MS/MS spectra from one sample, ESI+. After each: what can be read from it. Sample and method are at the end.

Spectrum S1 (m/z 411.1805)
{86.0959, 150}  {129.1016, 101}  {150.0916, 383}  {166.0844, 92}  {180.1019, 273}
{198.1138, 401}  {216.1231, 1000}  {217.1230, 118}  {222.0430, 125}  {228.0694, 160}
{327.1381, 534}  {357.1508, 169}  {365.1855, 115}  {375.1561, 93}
Likely formula C16H30N2O8S ([M+H]+, ion C16H31N2O8S+). A better scan would help confirm this. Eluted at 1.3 min.
Peak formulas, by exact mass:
327.1381 C15H23N2O4S+
222.0430 C7H12NO5S+
217.1230 C14H17O2+
216.1231 C10H18NO4+
180.1019 C10H14NO2+
150.0916 C9H12NO+
129.1016 C6H13N2O+
86.0959 C5H12N+
Chance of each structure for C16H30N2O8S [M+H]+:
CSCCC(NC(=O)C(NCC(=O)C(O)C(O)C(O)CO)C(C)C)C(=O)O (in silico): 0.07
CSCCC(NC(=O)C(NCC1(O)OCC(O)C(O)C1O)C(C)C)C(=O)O (in silico): 0.03
none of these: 0.90

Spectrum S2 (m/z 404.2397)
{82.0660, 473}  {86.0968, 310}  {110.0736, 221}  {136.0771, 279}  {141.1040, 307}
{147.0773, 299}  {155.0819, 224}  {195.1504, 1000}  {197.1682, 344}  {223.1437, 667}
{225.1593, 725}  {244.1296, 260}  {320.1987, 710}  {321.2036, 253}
Likely formula C18H33N3O7 ([M+H]+, ion C18H34N3O7+). Class: Carboxylic acids and derivatives. A better scan would help confirm this. Eluted at 1.3 min.
Peak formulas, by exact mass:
320.1987 C17H26N3O3+
244.1296 C10H18N3O4+
225.1593 C12H21N2O2+
223.1437 C12H19N2O2+
155.0819 C7H11N2O2+
147.0773 C5H11N2O3+
86.0968 C5H12N+
82.0660 C5H8N+

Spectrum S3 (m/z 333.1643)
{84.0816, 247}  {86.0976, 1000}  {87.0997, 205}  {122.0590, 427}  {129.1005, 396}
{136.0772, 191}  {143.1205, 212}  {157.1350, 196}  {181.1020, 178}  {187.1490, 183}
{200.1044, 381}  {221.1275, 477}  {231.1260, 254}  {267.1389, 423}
Fragments with one fitting formula: 84.0816 C5H10N+. Eluted at 1.3 min.

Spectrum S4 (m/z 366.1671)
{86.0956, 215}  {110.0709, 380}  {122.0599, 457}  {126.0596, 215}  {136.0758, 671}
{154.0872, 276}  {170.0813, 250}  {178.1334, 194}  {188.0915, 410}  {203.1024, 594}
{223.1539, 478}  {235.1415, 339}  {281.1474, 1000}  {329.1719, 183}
Best ion formula, uncertain: C17H24N3O6+. Eluted at 1.3 min.
Peak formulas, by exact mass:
203.1024 C8H15N2O4+
188.0915 C8H14NO4+
178.1334 C10H16N3+
170.0813 C8H12NO3+
154.0872 C8H12NO2+
136.0758 C8H10NO+
122.0599 C7H8NO+
110.0709 C5H8N3+
86.0956 C5H12N+

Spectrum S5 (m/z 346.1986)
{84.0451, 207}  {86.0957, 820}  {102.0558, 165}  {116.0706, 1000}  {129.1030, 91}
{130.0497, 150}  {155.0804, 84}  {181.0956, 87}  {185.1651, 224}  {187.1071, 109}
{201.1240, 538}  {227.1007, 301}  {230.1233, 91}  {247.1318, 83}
Likely formula C15H27N3O6 ([M+H]+, ion C15H28N3O6+). Eluted at 1.4 min.
Peak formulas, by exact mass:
201.1240 C9H17N2O3+
187.1071 C8H15N2O3+
185.1651 C10H21N2O+
130.0497 C5H8NO3+
129.1030 C6H13N2O+
116.0706 C5H10NO2+
102.0558 C4H8NO2+
86.0957 C5H12N+
84.0451 C4H6NO+

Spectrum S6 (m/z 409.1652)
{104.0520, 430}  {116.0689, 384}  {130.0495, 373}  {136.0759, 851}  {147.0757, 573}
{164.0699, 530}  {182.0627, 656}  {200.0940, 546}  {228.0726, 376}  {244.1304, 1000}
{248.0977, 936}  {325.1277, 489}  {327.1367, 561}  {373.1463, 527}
Fragments with one fitting formula: 147.0757 C5H11N2O3+, 136.0759 C8H10NO+, 130.0495 C5H8NO3+. Candidate ion formulas, none certain: C17H25N6O4S+ 0.13. Eluted at 1.5 min.

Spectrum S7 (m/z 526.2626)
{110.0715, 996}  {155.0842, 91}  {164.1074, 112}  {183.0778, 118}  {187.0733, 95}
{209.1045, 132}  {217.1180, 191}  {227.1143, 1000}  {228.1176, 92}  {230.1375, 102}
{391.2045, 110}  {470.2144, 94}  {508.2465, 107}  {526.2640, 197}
[M+H]+ of C22H35N7O8; a weak lead is CC(C)CC(NC(=O)CNC(=O)C(N)CCC(=O)O)C(=O)NC(Cc1cnc[nH]1)C(=O)NC(C)C(=O)O or something close to it. Class: Polypeptides. Eluted at 1.5 min.
Peak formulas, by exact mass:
526.2640 C22H36N7O8+ precursor
391.2045 C15H29N5O7+•
227.1143 C9H15N4O3+
217.1180 C9H17N2O4+
187.0733 C8H7N6+
164.1074 C10H14NO+
110.0715 C5H8N3+
Chance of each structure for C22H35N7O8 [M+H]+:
CC(C)CC(NC(=O)CNC(=O)C(N)CCC(=O)O)C(=O)NC(Cc1cnc[nH]1)C(=O)NC(C)C(=O)O: 0.12
none of these: 0.88

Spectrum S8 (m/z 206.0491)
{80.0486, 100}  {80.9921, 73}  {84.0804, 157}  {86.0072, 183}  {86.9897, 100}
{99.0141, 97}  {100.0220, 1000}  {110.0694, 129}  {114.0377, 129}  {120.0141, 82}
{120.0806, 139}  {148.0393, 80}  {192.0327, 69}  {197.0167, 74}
Likely formula C7H11NO4S ([M+H]+, ion C7H12NO4S+). Class: Carboxylic acids and derivatives. A better scan would help confirm this. Eluted at 1.7 min.
Peak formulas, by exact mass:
192.0327 C6H10NO4S+
114.0377 C5H8NS+
100.0220 C4H6NS+
86.9897 C3H3OS+
84.0804 C5H10N+
80.0486 C5H6N+

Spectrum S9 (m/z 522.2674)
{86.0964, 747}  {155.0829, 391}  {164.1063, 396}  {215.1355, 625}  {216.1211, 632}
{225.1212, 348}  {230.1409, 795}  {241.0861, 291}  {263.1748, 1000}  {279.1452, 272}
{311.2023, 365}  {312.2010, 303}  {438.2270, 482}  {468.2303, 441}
Fragments with one fitting formula: 86.0964 C5H12N+. Eluted at 1.7 min.

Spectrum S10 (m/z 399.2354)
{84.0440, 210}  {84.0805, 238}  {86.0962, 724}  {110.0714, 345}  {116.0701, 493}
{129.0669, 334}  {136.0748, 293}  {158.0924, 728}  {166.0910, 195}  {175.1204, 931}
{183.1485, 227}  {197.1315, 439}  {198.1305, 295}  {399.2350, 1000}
[M+H]+ of C17H30N6O5; a weak lead is Pyroglutamylisoleucylarginine, CCC(C)C(NC(=O)C1CCC(=O)N1)C(=O)NC(CCCN=C(N)N)C(=O)O or something close to it. Eluted at 2.0 min.
Peak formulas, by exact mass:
399.2350 C17H31N6O5+ precursor
183.1485 C10H19N2O+
158.0924 C6H12N3O2+
136.0748 C8H10NO+
116.0701 C5H10NO2+
110.0714 C5H8N3+
86.0962 C5H12N+
84.0805 C5H10N+
84.0440 C4H6NO+

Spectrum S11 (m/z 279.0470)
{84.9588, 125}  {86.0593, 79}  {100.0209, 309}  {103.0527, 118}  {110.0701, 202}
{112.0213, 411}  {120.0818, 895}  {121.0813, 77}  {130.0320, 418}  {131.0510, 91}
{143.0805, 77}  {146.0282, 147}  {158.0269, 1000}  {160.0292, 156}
Fragments with one fitting formula: 86.0593 C4H8NO+. Eluted at 2.2 min.

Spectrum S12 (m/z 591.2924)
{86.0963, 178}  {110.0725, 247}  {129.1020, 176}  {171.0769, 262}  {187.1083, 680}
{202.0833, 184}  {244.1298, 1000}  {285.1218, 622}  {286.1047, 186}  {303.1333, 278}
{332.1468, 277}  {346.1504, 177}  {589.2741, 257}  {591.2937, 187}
Fragments with one fitting formula: 86.0963 C5H12N+. Eluted at 2.3 min.

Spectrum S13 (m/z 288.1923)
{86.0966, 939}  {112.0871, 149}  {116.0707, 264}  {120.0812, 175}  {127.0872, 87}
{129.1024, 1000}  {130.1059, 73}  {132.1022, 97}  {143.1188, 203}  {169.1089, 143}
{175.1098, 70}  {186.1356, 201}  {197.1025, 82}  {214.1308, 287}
Likely formula C13H25N3O4 ([M+H]+, ion C13H26N3O4+). Eluted at 2.4 min.
Peak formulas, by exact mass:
143.1188 C7H15N2O+
132.1022 C6H14NO2+
129.1024 C6H13N2O+
127.0872 C6H11N2O+
120.0812 C8H10N+
116.0707 C5H10NO2+
112.0871 C5H10N3+
86.0966 C5H12N+
Chance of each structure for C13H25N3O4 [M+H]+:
Ile-Gly-Val, CCC(C)C(N)C(=O)NCC(=O)NC(C(=O)O)C(C)C: 0.12
Leu-Gly-Val, CC(C)CC(N)C(=O)NCC(=O)NC(C(=O)O)C(C)C: 0.11
none of these: 0.77

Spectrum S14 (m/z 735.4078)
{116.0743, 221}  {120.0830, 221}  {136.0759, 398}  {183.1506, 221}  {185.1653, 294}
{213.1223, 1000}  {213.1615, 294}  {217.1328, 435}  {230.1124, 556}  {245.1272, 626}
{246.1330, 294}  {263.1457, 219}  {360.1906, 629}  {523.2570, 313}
Best ion formula, uncertain: C39H55N6O8+. Eluted at 3.1 min.
Peak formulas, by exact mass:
523.2570 C28H35N4O6+
360.1906 C19H26N3O4+
263.1457 C8H19N6O4+
217.1328 C13H17N2O+
185.1653 C10H21N2O+
136.0759 C8H10NO+
Chance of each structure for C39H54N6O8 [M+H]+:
CC(C)CC(N)C(=O)NC(C(=O)NC(Cc1ccc(O)cc1)C(=O)N1CCCC1C(=O)NC(Cc1ccccc1)C(=O)N1CCCC1C(=O)O)C(C)C: 0.31
none of these: 0.69

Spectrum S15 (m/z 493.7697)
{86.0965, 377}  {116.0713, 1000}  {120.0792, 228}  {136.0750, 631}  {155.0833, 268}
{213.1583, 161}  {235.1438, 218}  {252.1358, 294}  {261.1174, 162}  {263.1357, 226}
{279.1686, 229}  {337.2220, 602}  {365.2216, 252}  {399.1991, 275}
Fragments with one fitting formula: 116.0713 C5H10NO2+, 86.0965 C5H12N+. Eluted at 3.2 min.

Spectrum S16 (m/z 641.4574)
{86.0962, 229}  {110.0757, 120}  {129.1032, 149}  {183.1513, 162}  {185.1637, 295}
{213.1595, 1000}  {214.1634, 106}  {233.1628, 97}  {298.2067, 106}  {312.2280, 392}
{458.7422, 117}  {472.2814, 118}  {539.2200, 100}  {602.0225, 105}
Fragments with one fitting formula: 129.1032 C6H13N2O+, 86.0962 C5H12N+. Eluted at 3.2 min.

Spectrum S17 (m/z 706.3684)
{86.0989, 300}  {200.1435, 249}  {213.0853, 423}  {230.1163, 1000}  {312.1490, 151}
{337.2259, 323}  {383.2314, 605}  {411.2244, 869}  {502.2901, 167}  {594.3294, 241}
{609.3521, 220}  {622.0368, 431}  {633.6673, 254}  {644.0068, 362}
Candidate ion formulas, none certain: C33H56NO15+ 0.26. Eluted at 3.5 min.

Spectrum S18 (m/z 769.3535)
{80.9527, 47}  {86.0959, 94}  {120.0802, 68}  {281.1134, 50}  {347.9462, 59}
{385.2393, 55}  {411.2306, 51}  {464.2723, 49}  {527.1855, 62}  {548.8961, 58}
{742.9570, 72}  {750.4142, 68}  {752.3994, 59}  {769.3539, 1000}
Likely formula C39H50N6O9 ([M+Na]+, ion C39H50N6NaO9+). Another ion of the same compound would help confirm this. Eluted at 3.5 min.
Peak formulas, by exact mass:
769.3539 C39H50N6NaO9+ precursor
120.0802 C8H10N+
86.0959 C5H12N+

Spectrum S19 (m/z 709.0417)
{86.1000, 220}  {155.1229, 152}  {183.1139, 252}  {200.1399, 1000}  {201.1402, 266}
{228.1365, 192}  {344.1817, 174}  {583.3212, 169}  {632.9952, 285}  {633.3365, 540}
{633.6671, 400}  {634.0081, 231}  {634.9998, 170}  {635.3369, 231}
Precursor loses C2H5NO2 to 634.0081. Eluted at 3.5 min.

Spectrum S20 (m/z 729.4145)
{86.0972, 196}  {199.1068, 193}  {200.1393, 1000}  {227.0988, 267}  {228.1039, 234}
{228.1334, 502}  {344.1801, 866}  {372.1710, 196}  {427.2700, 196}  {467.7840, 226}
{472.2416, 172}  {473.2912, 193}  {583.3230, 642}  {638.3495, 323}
Precursor loses C3H9NO2 to 638.3495. Fragments with one fitting formula: 86.0972 C5H12N+. Eluted at 3.6 min.

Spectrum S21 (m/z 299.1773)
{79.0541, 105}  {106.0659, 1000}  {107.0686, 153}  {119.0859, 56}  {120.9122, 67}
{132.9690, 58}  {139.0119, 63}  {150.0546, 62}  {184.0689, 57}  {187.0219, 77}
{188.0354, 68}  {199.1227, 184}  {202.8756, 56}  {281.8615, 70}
Best ion formula, uncertain: C18H23N2O2+. A better scan would help confirm this. Eluted at 4.0 min.
Peak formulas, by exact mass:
199.1227 C13H15N2+
150.0546 C8H8NO2+
119.0859 C9H11+
106.0659 C7H8N+
79.0541 C6H7+

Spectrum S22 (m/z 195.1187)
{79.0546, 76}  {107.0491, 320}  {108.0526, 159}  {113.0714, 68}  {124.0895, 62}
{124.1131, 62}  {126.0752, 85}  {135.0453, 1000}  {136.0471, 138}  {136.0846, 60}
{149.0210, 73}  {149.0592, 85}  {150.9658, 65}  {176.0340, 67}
Fragments with one fitting formula: 79.0546 C6H7+. Eluted at 4.2 min.

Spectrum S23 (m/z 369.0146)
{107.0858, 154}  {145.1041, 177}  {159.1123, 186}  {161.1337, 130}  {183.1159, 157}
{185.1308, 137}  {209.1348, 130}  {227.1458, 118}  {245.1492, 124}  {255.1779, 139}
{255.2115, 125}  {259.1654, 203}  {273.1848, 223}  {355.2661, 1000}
Fragments with one fitting formula: 107.0858 C8H11+. Eluted at 5.0 min.

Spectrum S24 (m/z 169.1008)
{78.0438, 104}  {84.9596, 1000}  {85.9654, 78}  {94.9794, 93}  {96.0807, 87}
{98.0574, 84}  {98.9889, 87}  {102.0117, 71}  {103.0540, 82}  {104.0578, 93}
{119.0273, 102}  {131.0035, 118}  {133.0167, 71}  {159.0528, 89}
Best ion formula, uncertain: C13H13+. May be an in-source fragment. Some main peaks are unassigned, so the spectrum may be mixed. Eluted at 5.3 min.

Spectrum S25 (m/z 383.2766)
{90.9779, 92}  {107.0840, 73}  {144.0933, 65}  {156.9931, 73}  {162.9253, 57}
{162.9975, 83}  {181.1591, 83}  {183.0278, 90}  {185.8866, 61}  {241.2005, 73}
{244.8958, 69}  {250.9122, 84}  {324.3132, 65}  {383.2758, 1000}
Best ion formula, uncertain: C20H40NaO5+. Another ion of the same compound would help confirm this. Eluted at 6.2 min.

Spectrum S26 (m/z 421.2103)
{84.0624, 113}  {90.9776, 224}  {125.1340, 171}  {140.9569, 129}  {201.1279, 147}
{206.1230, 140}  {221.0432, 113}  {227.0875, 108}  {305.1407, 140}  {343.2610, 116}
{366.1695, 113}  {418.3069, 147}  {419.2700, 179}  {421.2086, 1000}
Best ion formula, uncertain: C23H30N2NaO4+. A better scan would help confirm this. Eluted at 6.6 min.

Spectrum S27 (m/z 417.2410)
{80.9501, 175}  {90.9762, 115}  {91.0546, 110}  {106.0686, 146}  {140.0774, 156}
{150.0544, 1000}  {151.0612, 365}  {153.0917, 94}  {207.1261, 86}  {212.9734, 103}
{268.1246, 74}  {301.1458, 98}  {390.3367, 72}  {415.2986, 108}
Best ion formula, uncertain: C23H33N2O5+. A better scan would help confirm this. Eluted at 6.6 min.

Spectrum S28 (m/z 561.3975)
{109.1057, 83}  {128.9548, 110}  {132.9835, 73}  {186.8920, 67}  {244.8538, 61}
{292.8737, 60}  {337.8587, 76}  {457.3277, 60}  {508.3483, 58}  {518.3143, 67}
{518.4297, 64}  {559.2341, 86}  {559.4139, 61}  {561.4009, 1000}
Best ion formula, uncertain: C28H58NaO9+. A better scan would help confirm this. Eluted at 6.7 min.

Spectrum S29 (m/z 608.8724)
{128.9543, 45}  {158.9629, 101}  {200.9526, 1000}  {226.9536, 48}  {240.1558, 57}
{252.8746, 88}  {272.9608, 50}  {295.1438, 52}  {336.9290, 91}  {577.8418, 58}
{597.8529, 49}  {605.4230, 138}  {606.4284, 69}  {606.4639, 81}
Reads as inorganic or metal-containing ion. A better scan would help confirm this. Eluted at 6.8 min.

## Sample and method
Sample origin: Porphyromonas sp. oral taxon 278
MS platform: maXis
Medium: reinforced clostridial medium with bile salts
Extract: methanol
Strain: Porphyromonas sp. W7784
Method: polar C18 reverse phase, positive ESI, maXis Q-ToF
Time: 72 h anaerobic incubation
Material: bacterial culture
Title: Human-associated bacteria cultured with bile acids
